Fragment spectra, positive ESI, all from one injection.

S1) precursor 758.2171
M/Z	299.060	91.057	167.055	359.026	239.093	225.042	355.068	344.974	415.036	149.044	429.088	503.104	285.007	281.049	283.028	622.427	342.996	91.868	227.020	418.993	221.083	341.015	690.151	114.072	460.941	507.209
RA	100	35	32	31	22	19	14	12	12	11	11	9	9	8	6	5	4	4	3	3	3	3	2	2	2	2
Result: Reads as siloxane background ion. tR 8.0 min.

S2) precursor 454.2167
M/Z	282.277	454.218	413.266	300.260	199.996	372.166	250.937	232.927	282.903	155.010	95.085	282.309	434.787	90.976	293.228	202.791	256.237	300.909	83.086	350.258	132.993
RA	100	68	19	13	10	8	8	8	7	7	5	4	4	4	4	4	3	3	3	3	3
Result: Ranked ion formulas (unconfirmed): C19H37NO9P+ (44% of fragment height). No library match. tR 8.1 min.

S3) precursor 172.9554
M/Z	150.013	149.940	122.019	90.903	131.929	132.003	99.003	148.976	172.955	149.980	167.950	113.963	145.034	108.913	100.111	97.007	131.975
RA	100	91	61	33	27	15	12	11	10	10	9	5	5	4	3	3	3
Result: Reads as inorganic or metal-containing ion. A better scan would help confirm this. tR 8.1 min.

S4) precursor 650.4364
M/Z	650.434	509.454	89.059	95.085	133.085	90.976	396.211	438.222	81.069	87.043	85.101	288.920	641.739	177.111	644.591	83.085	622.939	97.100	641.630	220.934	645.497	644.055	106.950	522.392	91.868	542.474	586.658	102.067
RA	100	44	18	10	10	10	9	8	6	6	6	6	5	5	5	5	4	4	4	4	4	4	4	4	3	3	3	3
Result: Ranked ion formulas (unconfirmed): C33H65NO9P+ (71% of fragment height). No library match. tR 8.1 min.

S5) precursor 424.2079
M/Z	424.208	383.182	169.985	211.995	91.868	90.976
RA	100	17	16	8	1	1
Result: Ranked ion formulas (unconfirmed): C18H35NO8P+ (86% of fragment height). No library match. tR 8.1 min.

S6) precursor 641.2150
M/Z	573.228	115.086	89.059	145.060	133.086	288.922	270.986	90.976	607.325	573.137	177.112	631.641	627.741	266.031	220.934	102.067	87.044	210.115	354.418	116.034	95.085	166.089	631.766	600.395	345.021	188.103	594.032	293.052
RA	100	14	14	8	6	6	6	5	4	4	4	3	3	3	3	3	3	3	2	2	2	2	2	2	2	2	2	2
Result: Formula: undetermined. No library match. tR 8.1 min.

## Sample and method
Acquired on: Q Exactive
Sample: run type: blank
Study: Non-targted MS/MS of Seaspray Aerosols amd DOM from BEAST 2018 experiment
Tags: DOM, Seaspray, Aerosol
Repository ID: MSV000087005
